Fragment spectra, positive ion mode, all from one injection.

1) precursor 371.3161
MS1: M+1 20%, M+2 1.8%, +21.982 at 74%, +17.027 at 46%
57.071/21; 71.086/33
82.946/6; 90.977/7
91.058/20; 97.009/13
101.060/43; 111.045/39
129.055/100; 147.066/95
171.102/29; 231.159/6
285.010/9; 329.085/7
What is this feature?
[M+H]+ of C22H42O4, probably Di(2-ethylhexyl) adipate, CCCCC(CC)COC(=O)CCCCC(=O)OCC(CC)CCCC. Class: Fatty Acyls. Confidence 0.86. tR 16.2 min. Energy setting: 27.5.
Possible structures for C22H42O4 [M+H]+ (probability): Di(2-ethylhexyl) adipate, CCCCC(CC)COC(=O)CCCCC(=O)OCC(CC)CCCC (0.86); not listed (0.14)
Peak formulas, by exact mass: 57.071: C4H9+ (piece *CCCC); 71.086: C5H11+; 101.060: C5H9O2+; 111.045: C6H7O2+; 129.055: C6H9O3+; 147.066: C6H11O4+; 171.102: C9H15O3+; 231.159: C12H23O4+

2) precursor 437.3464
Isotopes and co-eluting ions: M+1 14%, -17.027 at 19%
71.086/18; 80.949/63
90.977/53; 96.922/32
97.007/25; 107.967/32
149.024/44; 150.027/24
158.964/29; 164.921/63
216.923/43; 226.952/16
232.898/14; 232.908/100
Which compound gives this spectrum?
Composition C26H46NO4+; not identified further. What was isolated is the M+1 isotope of that ion. tR 16.2 min. Energy setting: 27.5.

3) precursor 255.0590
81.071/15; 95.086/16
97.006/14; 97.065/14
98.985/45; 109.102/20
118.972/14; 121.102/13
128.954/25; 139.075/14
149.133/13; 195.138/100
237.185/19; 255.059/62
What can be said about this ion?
No formula scored well. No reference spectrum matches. The spectrum may be mixed. tR 16.2 min. Energy setting: 27.5.

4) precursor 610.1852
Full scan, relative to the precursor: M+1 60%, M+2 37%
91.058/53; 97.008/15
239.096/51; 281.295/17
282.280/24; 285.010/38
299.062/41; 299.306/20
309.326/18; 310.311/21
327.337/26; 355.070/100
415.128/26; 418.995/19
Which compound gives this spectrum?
Likely siloxane background ion. Confidence 0.95. tR 16.2 min. Energy setting: 27.5.

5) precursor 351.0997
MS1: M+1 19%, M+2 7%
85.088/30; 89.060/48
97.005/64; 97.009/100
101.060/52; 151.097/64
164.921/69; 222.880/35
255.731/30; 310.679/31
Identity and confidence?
Composition C19H20KO4+; not identified further. Another ion of the same compound would help confirm this. tR 16.3 min. Energy setting: 27.5.

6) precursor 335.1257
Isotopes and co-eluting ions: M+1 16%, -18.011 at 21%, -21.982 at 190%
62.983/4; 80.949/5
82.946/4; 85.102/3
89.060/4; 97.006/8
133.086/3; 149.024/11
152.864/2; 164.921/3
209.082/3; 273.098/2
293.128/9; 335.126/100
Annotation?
Composition C19H20NaO4+; not identified further. Another ion of the same compound would help confirm this. tR 16.3 min. Energy setting: 27.5.

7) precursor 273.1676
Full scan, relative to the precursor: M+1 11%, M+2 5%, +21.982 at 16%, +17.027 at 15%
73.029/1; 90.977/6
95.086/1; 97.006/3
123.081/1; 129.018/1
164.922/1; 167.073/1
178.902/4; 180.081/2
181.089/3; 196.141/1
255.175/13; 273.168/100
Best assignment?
Composition C12H26NaO5+; not identified further. Another ion of the same compound would help confirm this. tR 16.3 min. Energy setting: 27.5.

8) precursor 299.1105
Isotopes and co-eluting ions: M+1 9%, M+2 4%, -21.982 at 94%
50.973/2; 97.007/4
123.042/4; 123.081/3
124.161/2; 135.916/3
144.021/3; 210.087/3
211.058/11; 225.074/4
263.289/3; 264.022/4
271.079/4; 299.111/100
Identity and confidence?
[M+Na]+ of C12H20O7; a weak lead is Triethyl citrate, CCOC(=O)CC(O)(CC(=O)OCC)C(=O)OCC or something close to it. Class: Carboxylic acids and derivatives. Confidence 0.60. tR 16.3 min. Energy setting: 27.5.
Possible structures for C12H20O7 [M+Na]+ (probability): Triethyl citrate, CCOC(=O)CC(O)(CC(=O)OCC)C(=O)OCC (0.39); not listed (0.61)
Peak formulas, by exact mass: 123.042: C5H8NaO2+; 123.081: C8H11O+; 211.058: C8H12NaO5+; 225.074: C9H14NaO5+; 271.079: C10H16NaO7+; 299.111: precursor

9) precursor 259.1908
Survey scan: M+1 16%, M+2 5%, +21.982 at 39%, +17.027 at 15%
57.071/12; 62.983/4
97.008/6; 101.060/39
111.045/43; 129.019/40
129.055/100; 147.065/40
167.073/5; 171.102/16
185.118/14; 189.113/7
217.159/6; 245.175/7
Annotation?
Ion C14H27O4+, likely [M+H]+ of C14H26O4; structure open. Class: Fatty Acyls. Confidence 1.00. tR 16.3 min. Energy setting: 27.5.
Possible structures for C14H26O4 [M+H]+ (probability): Diisobutyl adipate, CC(C)COC(=O)CCCCC(=O)OCC(C)C (0.30); dibutyladipate, CCCCOC(=O)CCCCC(=O)OCCCC (0.21); not listed (0.49)
Peak formulas, by exact mass: 57.071: C4H9+; 101.060: C5H9O2+; 111.045: C6H7O2+; 129.055: C6H9O3+; 147.065: C6H11O4+; 171.102: C9H15O3+; 185.118: C10H17O3+; 189.113: C9H17O4+; 245.175: C13H25O4+

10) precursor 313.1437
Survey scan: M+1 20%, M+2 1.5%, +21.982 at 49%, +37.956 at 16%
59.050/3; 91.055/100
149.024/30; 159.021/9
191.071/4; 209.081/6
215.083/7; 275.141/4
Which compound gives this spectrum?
Likely Benzyl butyl phthalate, CCCCOC(=O)c1ccccc1C(=O)OCc1ccccc1 or a close isomer (C19H20O4, [M+H]+). Class: Benzene and substituted derivatives. Confidence 0.83. tR 16.3 min. Energy setting: 27.5.
Possible structures for C19H20O4 [M+H]+ (probability): Benzyl butyl phthalate, CCCCOC(=O)c1ccccc1C(=O)OCc1ccccc1 (0.83); not listed (0.17)
Peak formulas, by exact mass: 91.055: C7H7+; 149.024: C8H5O3+; 191.071: C11H11O3+; 209.081: C11H13O4+

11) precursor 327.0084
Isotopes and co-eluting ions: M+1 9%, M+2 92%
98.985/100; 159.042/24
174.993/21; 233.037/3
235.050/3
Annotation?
Best ion formula, uncertain: C9H19Cl3O4P+. tR 16.3 min. Energy setting: 27.5.

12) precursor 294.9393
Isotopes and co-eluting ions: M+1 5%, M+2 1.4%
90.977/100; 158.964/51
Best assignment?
Likely inorganic or metal-containing ion. Confidence 0.80. tR 16.3 min. Energy setting: 27.5.

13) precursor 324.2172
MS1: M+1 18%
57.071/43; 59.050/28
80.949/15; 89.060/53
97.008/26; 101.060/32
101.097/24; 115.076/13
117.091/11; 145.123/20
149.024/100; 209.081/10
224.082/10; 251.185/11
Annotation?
[M+NH4]+ of C18H26O4; a weak lead is Dipentyl phthalate, CCCCCOC(=O)c1ccccc1C(=O)OCCCCC or something close to it. Confidence 0.57. tR 16.3 min. Energy setting: 27.5.
Peak formulas, by exact mass: 57.071: C4H9+; 59.050: C3H7O+; 101.060: C5H9O2+; 101.097: C6H13O+; 115.076: C6H11O2+; 117.091: C6H13O2+; 145.123: C8H17O2+; 149.024: C8H5O3+; 209.081: C11H13O4+

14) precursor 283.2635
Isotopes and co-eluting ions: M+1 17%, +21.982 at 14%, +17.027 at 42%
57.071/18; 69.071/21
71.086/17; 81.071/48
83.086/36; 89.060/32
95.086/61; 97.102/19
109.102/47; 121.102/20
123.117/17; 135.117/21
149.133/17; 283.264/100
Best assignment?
Ion C18H35O2+, likely [M+H]+ of C18H34O2; structure open. Confidence 0.79. tR 16.4 min. Energy setting: 27.5.
Peak formulas, by exact mass: 57.071: C4H9+; 69.071: C5H9+; 71.086: C5H11+; 81.071: C6H9+; 83.086: C6H11+; 95.086: C7H11+; 97.102: C7H13+; 109.102: C8H13+; 121.102: C9H13+; 123.117: C9H15+; 135.117: C10H15+; 149.133: C11H17+; 283.264: precursor

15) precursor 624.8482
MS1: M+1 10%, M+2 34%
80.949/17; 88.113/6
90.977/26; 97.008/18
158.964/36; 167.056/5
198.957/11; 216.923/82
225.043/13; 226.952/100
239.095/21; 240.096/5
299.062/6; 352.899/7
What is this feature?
Likely inorganic or metal-containing ion. Confidence 0.80. tR 16.4 min. Energy setting: 27.5.

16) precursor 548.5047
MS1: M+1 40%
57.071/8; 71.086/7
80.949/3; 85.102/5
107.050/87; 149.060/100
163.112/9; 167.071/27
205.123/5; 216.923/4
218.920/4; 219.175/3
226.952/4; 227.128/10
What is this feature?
Likely Irganox 1076, CCCCCCCCCCCCCCCCCCOC(=O)CCc1cc(C(C)(C)C)c(O)c(C(C)(C)C)c1 or a close isomer (C35H62O3, [M+NH4]+). Class: Fatty Acyls. Confidence 0.83. tR 16.4 min. Energy setting: 27.5.
Possible structures for C35H62O3 [M+NH4]+ (probability): Irganox 1076, CCCCCCCCCCCCCCCCCCOC(=O)CCc1cc(C(C)(C)C)c(O)c(C(C)(C)C)c1 (0.83); not listed (0.17)
Peak formulas, by exact mass: 57.071: C4H9+; 71.086: C5H11+; 85.102: C6H13+; 107.050: C7H7O+; 149.060: C9H9O2+; 163.112: C11H15O+; 167.071: C9H11O3+; 205.123: C13H17O2+

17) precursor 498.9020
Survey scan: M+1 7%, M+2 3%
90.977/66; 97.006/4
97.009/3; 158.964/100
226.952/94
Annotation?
Likely salt cluster ion: C7H3O10F6Na6+. Confidence 0.96. tR 16.4 min. Energy setting: 27.5.

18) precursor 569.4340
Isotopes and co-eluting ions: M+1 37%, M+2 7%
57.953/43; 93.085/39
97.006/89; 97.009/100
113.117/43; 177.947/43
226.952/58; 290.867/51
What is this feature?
Composition C35H62KO3+; not identified further. Another ion of the same compound would help confirm this. Some main peaks are unassigned, so the spectrum may be mixed. tR 16.4 min. Energy setting: 27.5.

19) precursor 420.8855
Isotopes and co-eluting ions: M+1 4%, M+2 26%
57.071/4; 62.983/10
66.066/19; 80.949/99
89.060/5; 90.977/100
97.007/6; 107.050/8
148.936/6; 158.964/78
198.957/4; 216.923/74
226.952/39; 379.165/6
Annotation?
Likely inorganic or metal-containing ion. Confidence 0.80. tR 16.4 min. Energy setting: 27.5.

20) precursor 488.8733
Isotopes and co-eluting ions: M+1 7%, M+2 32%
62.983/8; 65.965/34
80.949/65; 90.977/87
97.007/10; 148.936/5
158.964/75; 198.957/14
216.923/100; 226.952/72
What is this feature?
Likely inorganic or metal-containing ion. Confidence 0.80. tR 16.4 min. Energy setting: 27.5.

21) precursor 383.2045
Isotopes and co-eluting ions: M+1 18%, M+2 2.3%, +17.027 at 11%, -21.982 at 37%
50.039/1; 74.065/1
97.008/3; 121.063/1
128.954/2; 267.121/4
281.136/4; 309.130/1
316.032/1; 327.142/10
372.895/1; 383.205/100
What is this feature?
Tentatively Tributyl citrate, CCCCOC(=O)CC(O)(CC(=O)OCCCC)C(=O)OCCCC (C18H32O7, [M+Na]+). Class: Carboxylic acids and derivatives. Confidence 0.56. tR 16.4 min. Energy setting: 27.5.
Possible structures for C18H32O7 [M+Na]+ (probability): Tributyl citrate, CCCCOC(=O)CC(O)(CC(=O)OCCCC)C(=O)OCCCC (0.56); tris(2-methylpropyl) 2-hydroxypropane-1,2,3-tricarboxylate, CC(C)COC(=O)CC(O)(CC(=O)OCC(C)C)C(=O)OCC(C)C (0.07); not listed (0.37)
Peak formulas, by exact mass: 121.063: C6H10NaO+; 267.121: C12H20NaO5+; 281.136: C13H22NaO5+; 327.142: C14H24NaO7+; 383.205: precursor

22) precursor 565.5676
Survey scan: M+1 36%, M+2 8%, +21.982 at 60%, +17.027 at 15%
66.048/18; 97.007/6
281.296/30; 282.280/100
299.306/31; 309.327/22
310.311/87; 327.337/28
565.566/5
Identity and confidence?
Likely N-[2-(hexadecanoylamino)ethyl]octadecanamide, CCCCCCCCCCCCCCCCCC(=O)NCCNC(=O)CCCCCCCCCCCCCCC or a close isomer (C36H72N2O2, [M+H]+). Confidence 0.72. tR 16.4 min. Energy setting: 27.5.
Possible structures for C36H72N2O2 [M+H]+ (probability): N-[2-(hexadecanoylamino)ethyl]octadecanamide, CCCCCCCCCCCCCCCCCC(=O)NCCNC(=O)CCCCCCCCCCCCCCC (0.72); not listed (0.28)
Peak formulas, by exact mass: 281.296: C18H37N2+; 282.280: C18H36NO+; 299.306: C18H39N2O+; 309.327: C20H41N2+; 310.311: C20H40NO+; 327.337: C20H43N2O+; 565.566: precursor

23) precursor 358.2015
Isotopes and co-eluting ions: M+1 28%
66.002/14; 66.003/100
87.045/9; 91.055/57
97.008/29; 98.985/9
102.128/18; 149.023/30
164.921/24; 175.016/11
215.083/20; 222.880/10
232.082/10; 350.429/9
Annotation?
Best ion formula, uncertain: C21H28NO4+. This scan alone may not settle the call. Some main peaks are unassigned, so the spectrum may be mixed. tR 16.4 min. Energy setting: 27.5.

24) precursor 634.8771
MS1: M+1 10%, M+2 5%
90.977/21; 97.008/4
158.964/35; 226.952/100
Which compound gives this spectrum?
Likely inorganic or metal-containing ion. Confidence 0.80. tR 16.4 min. Energy setting: 27.5.

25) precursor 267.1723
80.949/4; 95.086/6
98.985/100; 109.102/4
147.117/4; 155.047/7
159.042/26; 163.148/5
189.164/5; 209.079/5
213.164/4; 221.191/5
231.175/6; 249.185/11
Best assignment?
Likely Tributyl phosphate, CCCCOP(=O)(OCCCC)OCCCC or a close isomer (C12H27O4P, [M+H]+). Class: Organic phosphoric acids and derivatives. Confidence 0.71. The spectrum may be mixed. tR 16.4 min. Energy setting: 27.5.
Possible structures for C12H27O4P [M+H]+ (probability): Tributyl phosphate, CCCCOP(=O)(OCCCC)OCCCC (0.38); Triisobutyl phosphate, CC(C)COP(=O)(OCC(C)C)OCC(C)C (0.04); not listed (0.58)
Peak formulas, by exact mass: 95.086: C7H11+; 98.985: H4O4P+; 155.047: C4H12O4P+; 163.148: C12H19+

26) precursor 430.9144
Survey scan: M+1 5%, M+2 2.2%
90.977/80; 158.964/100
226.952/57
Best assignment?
Likely salt cluster ion: C6H6O12Na7+. Confidence 0.84. tR 16.4 min. Energy setting: 27.5.

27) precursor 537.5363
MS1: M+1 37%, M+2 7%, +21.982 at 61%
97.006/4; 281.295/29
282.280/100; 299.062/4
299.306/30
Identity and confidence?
Likely N-[2-(hexadecanoylamino)ethyl]hexadecanamide, CCCCCCCCCCCCCCCC(=O)NCCNC(=O)CCCCCCCCCCCCCCC or a close isomer (C34H68N2O2, [M+H]+). Class: Fatty Acyls. Confidence 0.73. tR 16.4 min. Energy setting: 27.5.
Possible structures for C34H68N2O2 [M+H]+ (probability): N-[2-(hexadecanoylamino)ethyl]hexadecanamide, CCCCCCCCCCCCCCCC(=O)NCCNC(=O)CCCCCCCCCCCCCCC (0.73); 2-hexyl-N-[2-(2-hexyldecanoylamino)ethyl]decanamide, CCCCCCCCC(CCCCCC)C(=O)NCCNC(=O)C(CCCCCC)CCCCCCCC (0.04); not listed (0.23)
Peak formulas, by exact mass: 281.295: C18H37N2+; 282.280: C18H36NO+; 299.306: C18H39N2O+

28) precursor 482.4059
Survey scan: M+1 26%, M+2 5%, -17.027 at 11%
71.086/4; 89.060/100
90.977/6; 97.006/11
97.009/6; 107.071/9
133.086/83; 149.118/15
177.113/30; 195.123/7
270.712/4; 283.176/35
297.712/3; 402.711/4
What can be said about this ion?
Ion C25H56NO7+, likely [M+NH4]+ of C25H52O7; structure open. Class: Organooxygen compounds. Confidence 0.90. tR 16.4 min. Energy setting: 27.5.
Possible structures for C25H52O7 [M+NH4]+ (probability): CCCCCCCCCCCCCOCCOCCOCCOCCOCCOCCO (0.27); CCCCCCCCCCCC(C)OCCOCCOCCOCCOCCOCCO (in silico) (0.08); not listed (0.65)
Peak formulas, by exact mass: 107.071: C4H11O3+; 149.118: C7H17O3+; 195.123: C8H19O5+; 283.176: C12H27O7+

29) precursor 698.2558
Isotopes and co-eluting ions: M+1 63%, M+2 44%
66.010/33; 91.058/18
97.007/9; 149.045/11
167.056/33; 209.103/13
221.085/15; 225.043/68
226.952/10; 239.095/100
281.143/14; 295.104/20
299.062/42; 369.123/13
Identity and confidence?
Likely siloxane background ion. Confidence 0.95. tR 16.4 min. Energy setting: 27.5.

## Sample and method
Species: Homo sapiens
Instrument: Thermo Q Exactive Orbitrap
Time: day 12
Extract: ACN phase
Treatment: adipogenic differentiation cocktail
Strain: TERT-hWA
Method: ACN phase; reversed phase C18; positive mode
Material: Adipocyte spheroids
Study: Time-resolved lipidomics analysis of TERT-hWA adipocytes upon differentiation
